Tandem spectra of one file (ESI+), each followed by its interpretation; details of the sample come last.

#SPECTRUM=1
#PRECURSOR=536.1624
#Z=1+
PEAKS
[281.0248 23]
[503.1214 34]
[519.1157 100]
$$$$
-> Likely siloxane background ion. A better scan would help confirm this. Eluted at 1366 s.

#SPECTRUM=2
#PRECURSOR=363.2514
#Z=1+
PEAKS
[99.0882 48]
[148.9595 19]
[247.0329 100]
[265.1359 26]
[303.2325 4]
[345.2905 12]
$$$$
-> Ion formula C22H35O4+; adduct and structure open. A better scan would help confirm this. Some main peaks are unassigned, so the spectrum may be mixed. Eluted at 1371 s.

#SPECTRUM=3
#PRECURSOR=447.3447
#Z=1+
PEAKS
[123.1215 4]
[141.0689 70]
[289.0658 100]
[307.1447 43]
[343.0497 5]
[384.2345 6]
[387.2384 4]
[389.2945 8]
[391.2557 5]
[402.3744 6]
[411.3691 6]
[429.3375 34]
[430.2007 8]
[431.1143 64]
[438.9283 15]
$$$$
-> Best ion formula, uncertain: C28H47O4+. Some main peaks are unassigned, so the spectrum may be mixed. Eluted at 1376 s.

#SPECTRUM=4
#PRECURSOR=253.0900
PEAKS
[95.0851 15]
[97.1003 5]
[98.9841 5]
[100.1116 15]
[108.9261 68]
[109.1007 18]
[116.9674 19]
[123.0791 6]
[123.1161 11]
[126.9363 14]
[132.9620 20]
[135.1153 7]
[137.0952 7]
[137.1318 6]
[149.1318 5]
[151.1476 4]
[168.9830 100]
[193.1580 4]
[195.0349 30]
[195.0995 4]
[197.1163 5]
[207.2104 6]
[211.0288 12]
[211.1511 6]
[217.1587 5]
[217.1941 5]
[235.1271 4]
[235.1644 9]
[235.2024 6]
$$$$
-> By mass alone: 149.1318 C11H17+, 123.1161 C9H15+, 109.1007 C8H13+, 95.0851 C7H11+. No confident formula. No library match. Eluted at 1387 s.

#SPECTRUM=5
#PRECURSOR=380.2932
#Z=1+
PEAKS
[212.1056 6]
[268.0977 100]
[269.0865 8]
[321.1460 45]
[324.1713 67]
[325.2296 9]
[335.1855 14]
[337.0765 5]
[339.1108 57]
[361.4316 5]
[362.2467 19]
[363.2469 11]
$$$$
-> Ion formula C26H38NO+; adduct and structure open. A better scan would help confirm this. Some main peaks are unassigned, so the spectrum may be mixed. Eluted at 1390 s.

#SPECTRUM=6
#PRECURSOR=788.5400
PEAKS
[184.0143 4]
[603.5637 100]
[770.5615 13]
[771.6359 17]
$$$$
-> Best ion formula, uncertain: C42H79NO10P+. A better scan would help confirm this. Eluted at 1391 s.

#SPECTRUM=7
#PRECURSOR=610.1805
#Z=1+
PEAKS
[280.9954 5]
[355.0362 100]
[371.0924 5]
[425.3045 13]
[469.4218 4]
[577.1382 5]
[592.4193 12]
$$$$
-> Likely siloxane background ion. A better scan would help confirm this. Eluted at 1400 s.

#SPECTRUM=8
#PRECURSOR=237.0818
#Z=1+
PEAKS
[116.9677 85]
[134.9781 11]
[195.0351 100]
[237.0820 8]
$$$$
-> Likely calcium adduct ion: CaC8H21O3S+. Eluted at 1403 s.

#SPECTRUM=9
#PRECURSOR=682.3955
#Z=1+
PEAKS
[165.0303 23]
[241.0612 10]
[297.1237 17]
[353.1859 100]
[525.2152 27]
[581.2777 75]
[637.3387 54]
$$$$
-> Neutral losses: C2H7N to 637.3387. No confident formula. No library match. Eluted at 1408 s.

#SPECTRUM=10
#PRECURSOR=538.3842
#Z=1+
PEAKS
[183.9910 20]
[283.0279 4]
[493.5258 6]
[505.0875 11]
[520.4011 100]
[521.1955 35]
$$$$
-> Ion formula C27H57NO7P+; adduct and structure open. A better scan would help confirm this. Some main peaks are unassigned, so the spectrum may be mixed. Eluted at 1418 s.

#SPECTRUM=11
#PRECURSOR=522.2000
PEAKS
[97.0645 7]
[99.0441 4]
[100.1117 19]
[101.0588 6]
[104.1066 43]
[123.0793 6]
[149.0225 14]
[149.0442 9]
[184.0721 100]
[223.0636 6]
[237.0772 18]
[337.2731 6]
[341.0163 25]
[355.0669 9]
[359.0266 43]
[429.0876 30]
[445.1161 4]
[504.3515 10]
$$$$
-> By mass alone: 104.1066 C5H14NO+, 100.1117 C6H14N+, 97.0645 C6H9O+. Possible markers: 104.1066 (choline). No confident formula. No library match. Eluted at 1422 s.

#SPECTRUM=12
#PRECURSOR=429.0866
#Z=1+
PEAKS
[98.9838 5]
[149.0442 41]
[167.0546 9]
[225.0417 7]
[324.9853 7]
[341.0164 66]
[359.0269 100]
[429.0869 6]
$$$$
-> Likely siloxane background ion. Eluted at 1430 s.

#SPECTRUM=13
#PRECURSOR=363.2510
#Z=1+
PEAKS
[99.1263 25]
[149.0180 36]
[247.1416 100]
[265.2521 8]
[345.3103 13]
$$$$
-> Ion formula C22H35O4+; adduct and structure open. A better scan would help confirm this. Some main peaks are unassigned, so the spectrum may be mixed. Eluted at 1443 s.

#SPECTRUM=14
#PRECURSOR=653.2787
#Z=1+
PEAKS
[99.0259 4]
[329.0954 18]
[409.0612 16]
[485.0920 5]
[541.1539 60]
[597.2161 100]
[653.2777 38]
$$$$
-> Neutral losses: C4H8 to 597.2161. Candidate ion formulas, none certain: C29H49O14S+ (93% of fragment height); C36H42N2NaO8+ (95% of fragment height). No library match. Eluted at 1444 s.

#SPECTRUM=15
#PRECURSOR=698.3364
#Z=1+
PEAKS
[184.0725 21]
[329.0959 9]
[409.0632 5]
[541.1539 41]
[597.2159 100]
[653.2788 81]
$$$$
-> Neutral losses: C2H7N to 653.2788. Candidate ion formulas, none certain: C38H49N3NaO8+ (74% of fragment height). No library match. Eluted at 1447 s.

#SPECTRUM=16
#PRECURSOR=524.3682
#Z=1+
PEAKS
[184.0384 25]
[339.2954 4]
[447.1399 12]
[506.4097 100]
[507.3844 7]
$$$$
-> Ion formula C26H55NO7P+; adduct and structure open. A better scan would help confirm this. Some main peaks are unassigned, so the spectrum may be mixed. Eluted at 1463 s.

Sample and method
Sample origin: Mus musculus
Instrument: LTQ Orbitrap Velos
Method: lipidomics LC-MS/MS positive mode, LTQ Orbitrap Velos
Material: lung
Time: 7 days
Title: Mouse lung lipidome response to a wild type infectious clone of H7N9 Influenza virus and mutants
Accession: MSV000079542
